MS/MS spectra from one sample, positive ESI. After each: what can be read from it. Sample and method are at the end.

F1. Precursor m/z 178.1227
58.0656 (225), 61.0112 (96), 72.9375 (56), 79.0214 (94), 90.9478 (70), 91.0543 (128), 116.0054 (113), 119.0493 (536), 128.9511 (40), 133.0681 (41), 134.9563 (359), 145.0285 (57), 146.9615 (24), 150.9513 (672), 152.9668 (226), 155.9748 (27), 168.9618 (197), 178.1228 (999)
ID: Best ion formula, uncertain: C11H16NO+. RT 1.0 min.

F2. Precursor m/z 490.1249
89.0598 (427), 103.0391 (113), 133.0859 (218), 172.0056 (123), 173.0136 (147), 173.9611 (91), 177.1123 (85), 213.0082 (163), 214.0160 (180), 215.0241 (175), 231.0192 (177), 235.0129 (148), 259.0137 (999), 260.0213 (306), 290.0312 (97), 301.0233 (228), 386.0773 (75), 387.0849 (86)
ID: Reads as iron adduct ion (FeC18H30N2O10+). RT 1.0 min.

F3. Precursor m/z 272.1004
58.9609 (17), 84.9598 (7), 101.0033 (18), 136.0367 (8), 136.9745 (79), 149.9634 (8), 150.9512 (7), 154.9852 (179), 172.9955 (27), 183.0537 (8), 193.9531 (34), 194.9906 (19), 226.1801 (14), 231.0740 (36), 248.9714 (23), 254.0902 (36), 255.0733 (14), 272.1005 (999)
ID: [M+Na]+ of C12H15N3O3; best candidate, uncertain: 2-[[(2S)-2-acetamidopropanoyl]amino]benzamide, CC(=O)NC(C)C(=O)Nc1ccccc1C(N)=O. Likely class: Benzene and substituted derivatives. Another ion of the same compound would help confirm this. RT 1.0 min.
Assigned peaks: 136.0367 = C5H7NNaO2+; 183.0537 = C9H8N2NaO+ (C3H7NO2 lost); 231.0740 = C10H12N2NaO3+ (C2H3N lost); 254.0902 = C12H13N3NaO2+ (H2O lost); 255.0733 = C12H12N2NaO3+ (NH3 lost); 272.1005 = C12H15N3NaO3+ precursor

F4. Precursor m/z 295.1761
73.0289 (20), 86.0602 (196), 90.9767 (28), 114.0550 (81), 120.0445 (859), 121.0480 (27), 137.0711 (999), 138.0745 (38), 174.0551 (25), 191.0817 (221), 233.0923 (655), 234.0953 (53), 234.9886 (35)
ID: Formula candidates: C14H23N4O3+ (69% of fragment height). Top candidate: [M+H]+ of C14H22N4O3. Under C14H23N4O3+: assigned ions: 191.0817 C10H11N2O2+, 137.0711 C7H9N2O+, 120.0445 C7H6NO+, 114.0550 C5H8NO2+, 86.0602 C4H8NO+. RT 1.0 min.

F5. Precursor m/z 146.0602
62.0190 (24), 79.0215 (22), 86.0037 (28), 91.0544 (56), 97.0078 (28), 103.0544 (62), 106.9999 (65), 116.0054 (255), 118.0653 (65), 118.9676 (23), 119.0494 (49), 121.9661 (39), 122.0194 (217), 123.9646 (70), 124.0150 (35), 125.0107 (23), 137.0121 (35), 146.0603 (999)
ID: Best ion formula, uncertain: C9H8NO+. RT 1.0 min.

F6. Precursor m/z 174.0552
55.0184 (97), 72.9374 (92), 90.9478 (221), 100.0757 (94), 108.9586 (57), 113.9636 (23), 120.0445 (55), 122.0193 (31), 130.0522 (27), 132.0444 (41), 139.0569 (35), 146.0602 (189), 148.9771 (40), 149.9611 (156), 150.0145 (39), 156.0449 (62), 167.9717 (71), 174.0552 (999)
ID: Best ion formula, uncertain: C10H8NO2+. RT 1.0 min.

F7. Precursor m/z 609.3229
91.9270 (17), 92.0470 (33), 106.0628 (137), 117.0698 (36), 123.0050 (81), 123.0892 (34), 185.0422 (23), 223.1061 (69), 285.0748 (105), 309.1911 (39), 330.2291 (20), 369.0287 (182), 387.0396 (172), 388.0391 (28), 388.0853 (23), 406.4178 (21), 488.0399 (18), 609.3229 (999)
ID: Best ion formula, uncertain: C26H46N6NaO9+. RT 1.0 min.
Assigned peaks: 92.0470 = C4H7NNa+; 106.0628 = C5H9NNa+; 117.0698 = C9H9+; 123.0050 = C4H4NaO3+; 123.0892 = C5H12N2Na+; 223.1061 = C9H16N2NaO3+; 609.3229 = C26H46N6NaO9+ precursor

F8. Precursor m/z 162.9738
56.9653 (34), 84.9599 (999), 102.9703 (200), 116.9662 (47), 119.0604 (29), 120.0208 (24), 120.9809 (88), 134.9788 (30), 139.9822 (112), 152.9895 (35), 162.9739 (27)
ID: Reads as calcium adduct ion (CaC3H7O3S+). RT 1.1 min.

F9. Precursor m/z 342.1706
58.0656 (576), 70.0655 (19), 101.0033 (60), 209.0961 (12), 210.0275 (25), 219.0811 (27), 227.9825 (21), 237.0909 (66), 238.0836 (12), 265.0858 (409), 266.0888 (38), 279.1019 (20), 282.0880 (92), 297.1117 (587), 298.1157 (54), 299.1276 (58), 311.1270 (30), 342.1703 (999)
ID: Composition C20H24NO4+; not identified further. Likely class: Aporphines. RT 1.1 min.
Assigned peaks: 58.0656 = C3H8N+; 237.0909 = C16H13O2+; 265.0858 = C17H13O3+ (C3H11NO lost); 282.0880 = C17H14O4+•; 297.1117 = C18H17O4+ (C2H7N lost); 299.1276 = C18H19O4+ (C2H5N lost); 311.1270 = C19H19O4+ (CH5N lost); 342.1703 = C20H24NO4+ precursor
Structure candidates for C20H23NO4 [M+H]+, most likely first: Magnoflorine, COc1cc2c3c(c1[O-])-c1c(ccc(OC)c1O)CC3[N+](C)(C)CC2: 0.30; not listed: 0.70

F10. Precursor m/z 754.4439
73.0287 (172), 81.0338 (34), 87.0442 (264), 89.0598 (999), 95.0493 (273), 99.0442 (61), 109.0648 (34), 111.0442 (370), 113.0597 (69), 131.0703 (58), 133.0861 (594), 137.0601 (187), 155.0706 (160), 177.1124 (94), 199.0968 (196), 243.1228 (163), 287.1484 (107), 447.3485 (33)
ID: By mass alone: 155.0706 C8H11O3+, 137.0601 C8H9O2+, 133.0861 C6H13O3+, 131.0703 C6H11O3+, 113.0597 C6H9O2+, 111.0442 C6H7O2+, 99.0442 C5H7O2+, 95.0493 C6H7O+, 89.0598 C4H9O2+, 87.0442 C4H7O2+, 73.0287 C3H5O2+. Formula candidates: C32H68NO18+ (98% of fragment height). RT 1.1 min.

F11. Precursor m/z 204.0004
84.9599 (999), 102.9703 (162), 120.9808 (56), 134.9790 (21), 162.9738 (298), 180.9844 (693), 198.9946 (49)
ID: Likely inorganic or metal-containing ion. RT 1.1 min.

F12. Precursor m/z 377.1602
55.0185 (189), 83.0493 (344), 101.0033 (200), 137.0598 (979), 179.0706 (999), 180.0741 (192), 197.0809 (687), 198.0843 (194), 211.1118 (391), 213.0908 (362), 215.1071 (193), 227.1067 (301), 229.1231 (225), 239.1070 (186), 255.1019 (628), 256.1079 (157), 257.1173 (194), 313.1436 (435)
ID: Likely formula C20H24O7 ([M+H]+, ion C20H25O7+). RT 1.1 min.
Assigned peaks: 55.0185 = C3H3O+; 83.0493 = C5H7O+; 137.0598 = C8H9O2+; 179.0706 = C10H11O3+; 197.0809 = C10H13O4+; 211.1118 = C15H15O+; 213.0908 = C14H13O2+; 215.1071 = C14H15O2+; 227.1067 = C15H15O2+; 229.1231 = C15H17O2+; 239.1070 = C16H15O2+; 255.1019 = C16H15O3+; 257.1173 = C16H17O3+; 313.1436 = C19H21O4+ (CH2O2 + H2O lost)

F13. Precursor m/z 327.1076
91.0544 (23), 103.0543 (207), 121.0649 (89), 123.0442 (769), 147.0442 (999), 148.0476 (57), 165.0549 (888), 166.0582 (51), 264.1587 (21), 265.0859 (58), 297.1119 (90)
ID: Tentatively O=C(O)C=Cc1ccccc1OC1OC(CO)C(O)C(O)C1O or a related isomer (C15H18O8, [M+H]+). Likely class: Organooxygen compounds. RT 1.1 min.
Assigned peaks: 103.0543 = C8H7+; 121.0649 = C8H9O+; 123.0442 = C7H7O2+; 147.0442 = C9H7O2+; 165.0549 = C9H9O3+
Structure candidates for C15H18O8 [M+H]+, most likely first: O=C(O)C=Cc1ccccc1OC1OC(CO)C(O)C(O)C1O: 0.68; O=C(C=Cc1ccccc1O)OC1OC(CO)C(O)C(O)C1O: 0.04; not listed: 0.28

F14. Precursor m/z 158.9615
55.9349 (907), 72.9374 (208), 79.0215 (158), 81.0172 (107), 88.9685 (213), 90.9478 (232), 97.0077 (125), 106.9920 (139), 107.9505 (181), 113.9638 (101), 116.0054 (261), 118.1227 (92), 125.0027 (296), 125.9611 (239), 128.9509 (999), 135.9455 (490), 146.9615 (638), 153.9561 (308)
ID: Likely inorganic or metal-containing ion. RT 1.1 min.

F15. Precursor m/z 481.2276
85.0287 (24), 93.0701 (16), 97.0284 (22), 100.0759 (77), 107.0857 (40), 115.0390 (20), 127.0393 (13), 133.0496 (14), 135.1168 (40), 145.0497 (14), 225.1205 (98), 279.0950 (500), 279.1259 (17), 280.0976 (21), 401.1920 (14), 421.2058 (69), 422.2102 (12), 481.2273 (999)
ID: Likely formula C20H34N4O8 ([M+Na]+, ion C20H34N4NaO8+). Likely class: Fatty Acyls. Another ion of the same compound would help confirm this. RT 1.1 min.
Assigned peaks: 85.0287 = C4H5O2+; 97.0284 = C5H5O2+; 100.0759 = C5H10NO+; 107.0857 = C8H11+; 115.0390 = C5H7O3+; 135.1168 = C10H15+; 225.1205 = C9H18N2NaO3+; 279.0950 = C11H16N2NaO5+; 421.2058 = C18H30N4NaO6+ (C2H4O2 lost); 481.2273 = C20H34N4NaO8+ precursor

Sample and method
Mass spectrometer: Q-Exactive plus
Run type: standard
Method: MS1 resolution 35K, TOP4
Dose: concentration level 1
Material: NIH standard mixture
Project: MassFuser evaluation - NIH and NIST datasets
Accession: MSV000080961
